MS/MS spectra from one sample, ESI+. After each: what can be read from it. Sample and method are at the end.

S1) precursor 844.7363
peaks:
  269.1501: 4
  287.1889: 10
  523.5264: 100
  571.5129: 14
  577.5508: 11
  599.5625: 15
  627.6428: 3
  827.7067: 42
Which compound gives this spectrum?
Tentative composition C53H98NO6+. Elutes at 4177 s.

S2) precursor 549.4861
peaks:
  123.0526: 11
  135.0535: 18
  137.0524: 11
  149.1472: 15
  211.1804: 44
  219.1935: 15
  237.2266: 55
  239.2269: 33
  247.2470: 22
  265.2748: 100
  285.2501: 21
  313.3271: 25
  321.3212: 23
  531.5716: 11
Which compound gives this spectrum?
Ion formula C35H65O4+; adduct and structure open. This scan alone may not settle the call. Elutes at 4179 s.

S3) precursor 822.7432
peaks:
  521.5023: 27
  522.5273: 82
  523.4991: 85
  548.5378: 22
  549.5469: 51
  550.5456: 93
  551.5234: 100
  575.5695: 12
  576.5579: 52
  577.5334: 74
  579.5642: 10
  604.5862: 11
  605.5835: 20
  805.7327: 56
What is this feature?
Ion formula C51H98NO6+; adduct and structure open. The selected precursor is its M+2 isotope peak. Elutes at 4181 s.

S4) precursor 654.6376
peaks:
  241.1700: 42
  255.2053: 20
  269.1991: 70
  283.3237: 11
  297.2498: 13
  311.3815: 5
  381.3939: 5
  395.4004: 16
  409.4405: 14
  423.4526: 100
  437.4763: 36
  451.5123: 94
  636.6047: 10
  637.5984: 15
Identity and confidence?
Tentative composition C41H84NO4+. Elutes at 4183 s.

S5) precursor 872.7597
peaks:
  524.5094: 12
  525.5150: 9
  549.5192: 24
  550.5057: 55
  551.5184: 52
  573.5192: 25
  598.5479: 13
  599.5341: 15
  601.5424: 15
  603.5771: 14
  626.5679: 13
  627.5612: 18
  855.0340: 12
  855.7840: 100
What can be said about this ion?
Tentative composition C55H100NO6+. The selected precursor is its M+2 isotope peak. Elutes at 4184 s.

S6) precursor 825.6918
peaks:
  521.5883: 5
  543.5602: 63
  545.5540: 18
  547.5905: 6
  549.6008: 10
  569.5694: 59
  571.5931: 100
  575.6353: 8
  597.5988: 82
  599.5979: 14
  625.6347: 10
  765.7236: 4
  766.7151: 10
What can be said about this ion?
Tentative composition C51H94NaO6+. This scan alone may not settle the call. Elutes at 4188 s.

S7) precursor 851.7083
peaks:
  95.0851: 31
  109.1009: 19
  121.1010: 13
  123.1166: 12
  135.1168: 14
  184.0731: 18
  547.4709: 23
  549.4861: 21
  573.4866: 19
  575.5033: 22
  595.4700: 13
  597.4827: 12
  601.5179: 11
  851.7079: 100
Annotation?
Low-mass fragments fit 135.1168 C10H15+, 123.1166 C9H15+, 121.1010 C9H13+, 109.1009 C8H13+, 95.0851 C7H11+. Elutes at 4197 s.

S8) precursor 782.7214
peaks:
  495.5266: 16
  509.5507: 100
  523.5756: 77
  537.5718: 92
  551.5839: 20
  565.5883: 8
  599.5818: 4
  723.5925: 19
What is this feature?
Tentative composition C48H96NO6+. This scan alone may not settle the call. Elutes at 4199 s.

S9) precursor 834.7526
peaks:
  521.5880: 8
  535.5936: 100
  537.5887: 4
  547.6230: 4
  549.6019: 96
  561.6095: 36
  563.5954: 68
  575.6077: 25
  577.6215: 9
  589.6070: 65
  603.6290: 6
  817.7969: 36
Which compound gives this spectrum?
Tentative composition C52H100NO6+. This scan alone may not settle the call. Elutes at 4204 s.

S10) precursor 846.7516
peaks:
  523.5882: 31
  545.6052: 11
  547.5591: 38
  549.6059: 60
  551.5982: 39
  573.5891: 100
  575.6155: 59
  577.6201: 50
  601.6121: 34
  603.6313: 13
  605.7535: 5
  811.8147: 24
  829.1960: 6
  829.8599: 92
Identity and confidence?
Tentative composition C53H100NO6+. Elutes at 4207 s.

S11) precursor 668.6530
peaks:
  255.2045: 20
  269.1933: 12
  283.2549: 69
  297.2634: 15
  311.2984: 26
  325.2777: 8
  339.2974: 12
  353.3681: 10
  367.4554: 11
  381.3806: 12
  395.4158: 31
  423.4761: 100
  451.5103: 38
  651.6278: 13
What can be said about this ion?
Ion formula C42H86NO4+; adduct and structure open. This scan alone may not settle the call. Elutes at 4210 s.

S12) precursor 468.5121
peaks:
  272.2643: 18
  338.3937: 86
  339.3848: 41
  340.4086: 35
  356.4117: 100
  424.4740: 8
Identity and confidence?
Ion formula C31H66NO+; adduct and structure open. This scan alone may not settle the call. Elutes at 4211 s.

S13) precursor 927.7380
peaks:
  351.2808: 19
  577.6763: 11
  579.7032: 9
  580.7214: 10
  581.6650: 7
  599.6461: 100
  600.6405: 19
  643.6207: 7  # C40H83O5+
  645.6199: 82  # C43H81O3+
  646.6041: 18
  671.6522: 99  # C42H87O5+
  672.6420: 19  # C45H84O3+•
  909.9844: 20
  910.9127: 13
Which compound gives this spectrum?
Tentative composition C59H100NaO6+. Elutes at 4215 s.

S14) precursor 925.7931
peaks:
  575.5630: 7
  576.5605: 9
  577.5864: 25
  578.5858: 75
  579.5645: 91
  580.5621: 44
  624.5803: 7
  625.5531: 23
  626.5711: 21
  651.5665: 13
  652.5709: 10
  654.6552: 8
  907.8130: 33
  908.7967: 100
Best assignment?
Tentative composition C58H105N2O6+. Another ion of the same compound would help confirm this. Elutes at 4216 s.

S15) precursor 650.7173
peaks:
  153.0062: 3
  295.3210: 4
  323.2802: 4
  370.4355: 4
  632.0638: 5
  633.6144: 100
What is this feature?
Likely inorganic or metal-containing ion. This scan alone may not settle the call. Elutes at 4221 s.

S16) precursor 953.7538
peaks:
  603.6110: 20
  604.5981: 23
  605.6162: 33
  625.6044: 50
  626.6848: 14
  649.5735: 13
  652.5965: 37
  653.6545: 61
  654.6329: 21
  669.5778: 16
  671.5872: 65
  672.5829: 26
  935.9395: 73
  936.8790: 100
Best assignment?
Ion formula C61H102NaO6+; adduct and structure open. This scan alone may not settle the call. Elutes at 4224 s.

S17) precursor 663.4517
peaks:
  551.3940: 13
  607.4250: 100  # C39H60O3P+ loss of C3H4O
  608.0721: 4
What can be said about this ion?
[M+H]+ of C42H63O4P, probably Tris(2,4-di-tert-butylphenyl)phosphate, CC(C)(C)c1ccc(OP(=O)(Oc2ccc(C(C)(C)C)cc2C(C)(C)C)Oc2ccc(C(C)(C)C)cc2C(C)(C)C)c(C(C)(C)C)c1. This scan alone may not settle the call. Elutes at 4225 s.
Ranked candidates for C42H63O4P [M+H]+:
  Tris(2,4-di-tert-butylphenyl)phosphate, CC(C)(C)c1ccc(OP(=O)(Oc2ccc(C(C)(C)C)cc2C(C)(C)C)Oc2ccc(C(C)(C)C)cc2C(C)(C)C)c(C(C)(C)C)c1, p=74%
  tris(3,5-ditert-butylphenyl) phosphate, CC(C)(C)c1cc(OP(=O)(Oc2cc(C(C)(C)C)cc(C(C)(C)C)c2)Oc2cc(C(C)(C)C)cc(C(C)(C)C)c2)cc(C(C)(C)C)c1, p=4%
  other, p=22%

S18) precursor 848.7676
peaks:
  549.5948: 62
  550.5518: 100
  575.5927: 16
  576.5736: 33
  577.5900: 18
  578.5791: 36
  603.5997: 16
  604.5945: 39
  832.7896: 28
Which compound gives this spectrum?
Tentative composition C53H102NO6+. Elutes at 4227 s.

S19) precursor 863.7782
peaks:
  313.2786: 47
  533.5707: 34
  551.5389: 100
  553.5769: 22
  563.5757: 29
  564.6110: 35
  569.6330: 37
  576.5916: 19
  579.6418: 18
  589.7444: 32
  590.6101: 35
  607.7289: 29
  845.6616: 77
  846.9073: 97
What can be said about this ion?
Tentative composition C53H103N2O6+. Another ion of the same compound would help confirm this. Elutes at 4228 s.

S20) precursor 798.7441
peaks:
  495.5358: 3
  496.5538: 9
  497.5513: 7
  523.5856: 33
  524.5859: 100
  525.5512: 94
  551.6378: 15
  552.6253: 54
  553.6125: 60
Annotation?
Tentative composition C49H98NO6+. The selected precursor is its M+2 isotope peak. Elutes at 4228 s.

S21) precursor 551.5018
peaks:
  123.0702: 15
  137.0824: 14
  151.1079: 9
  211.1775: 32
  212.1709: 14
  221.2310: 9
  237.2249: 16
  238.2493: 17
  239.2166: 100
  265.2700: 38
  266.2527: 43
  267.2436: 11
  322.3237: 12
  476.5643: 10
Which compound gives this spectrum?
Ion formula C35H67O4+; adduct and structure open. This scan alone may not settle the call. Elutes at 4229 s.

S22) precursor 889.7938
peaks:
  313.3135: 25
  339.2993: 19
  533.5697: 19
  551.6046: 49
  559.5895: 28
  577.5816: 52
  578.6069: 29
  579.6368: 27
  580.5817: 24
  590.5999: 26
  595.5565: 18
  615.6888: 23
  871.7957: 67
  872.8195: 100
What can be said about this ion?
Ion formula C55H105N2O6+; adduct and structure open. Another ion of the same compound would help confirm this. Elutes at 4230 s.

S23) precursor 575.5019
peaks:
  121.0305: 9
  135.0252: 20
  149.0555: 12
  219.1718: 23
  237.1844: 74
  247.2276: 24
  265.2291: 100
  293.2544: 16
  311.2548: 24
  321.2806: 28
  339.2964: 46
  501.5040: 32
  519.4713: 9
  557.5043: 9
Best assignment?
Tentative composition C37H67O4+. Elutes at 4232 s.

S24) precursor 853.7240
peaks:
  95.0853: 24  # C7H11+
  97.1009: 13  # C7H13+
  109.1011: 15  # C8H13+
  121.1011: 13  # C9H13+
  135.1168: 13  # C10H15+
  265.2527: 13  # C18H33O+
  549.4877: 56  # C35H65O4+
  571.4698: 23
  575.5035: 24  # C37H67O4+
  577.5187: 22  # C37H69O4+
  597.4844: 13  # C37H66NaO4+
  599.5009: 10
  603.5342: 15  # C39H71O4+
  853.7261: 100  # C53H98NaO6+ (precursor)
Best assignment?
Tentative composition C53H98NaO6+. Elutes at 4232 s.

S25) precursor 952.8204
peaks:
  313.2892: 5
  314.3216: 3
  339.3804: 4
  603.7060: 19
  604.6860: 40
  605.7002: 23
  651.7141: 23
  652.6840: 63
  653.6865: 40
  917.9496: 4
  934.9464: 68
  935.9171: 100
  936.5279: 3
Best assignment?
Tentative composition C61H108NO6+. The selected precursor is its M+2 isotope peak. Elutes at 4235 s.

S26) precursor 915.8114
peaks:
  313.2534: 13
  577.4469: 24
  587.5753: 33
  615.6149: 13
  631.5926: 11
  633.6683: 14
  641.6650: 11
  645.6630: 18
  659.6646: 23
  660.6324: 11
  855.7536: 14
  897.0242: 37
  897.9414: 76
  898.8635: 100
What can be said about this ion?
Tentative composition C57H107N2O6+. Another ion of the same compound would help confirm this. Elutes at 4236 s.

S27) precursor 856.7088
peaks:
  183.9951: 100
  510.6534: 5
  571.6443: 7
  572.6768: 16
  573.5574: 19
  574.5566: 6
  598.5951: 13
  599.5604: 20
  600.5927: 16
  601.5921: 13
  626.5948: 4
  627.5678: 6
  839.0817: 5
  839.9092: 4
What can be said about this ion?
Tentative composition C50H99NO7P+. This scan alone may not settle the call. Elutes at 4237 s.

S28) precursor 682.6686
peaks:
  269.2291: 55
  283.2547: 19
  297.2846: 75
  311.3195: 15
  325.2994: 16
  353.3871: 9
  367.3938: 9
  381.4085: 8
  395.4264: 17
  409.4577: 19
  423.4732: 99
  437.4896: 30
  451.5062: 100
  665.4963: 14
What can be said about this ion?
Tentative composition C43H88NO4+. This scan alone may not settle the call. Elutes at 4239 s.

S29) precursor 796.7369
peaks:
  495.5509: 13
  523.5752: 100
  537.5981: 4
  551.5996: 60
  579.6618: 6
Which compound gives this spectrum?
Ion formula C49H98NO6+; adduct and structure open. This scan alone may not settle the call. Elutes at 4243 s.

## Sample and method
Organism or sample type: Homo sapiens
Acquired on: LTQ Orbitrap Velos
Material: Calu-3 2B4 cells
Method: lipidomics, positive mode
Treatment: MERS-CoV delta35 mutant infection
Time: 12 hours
Study: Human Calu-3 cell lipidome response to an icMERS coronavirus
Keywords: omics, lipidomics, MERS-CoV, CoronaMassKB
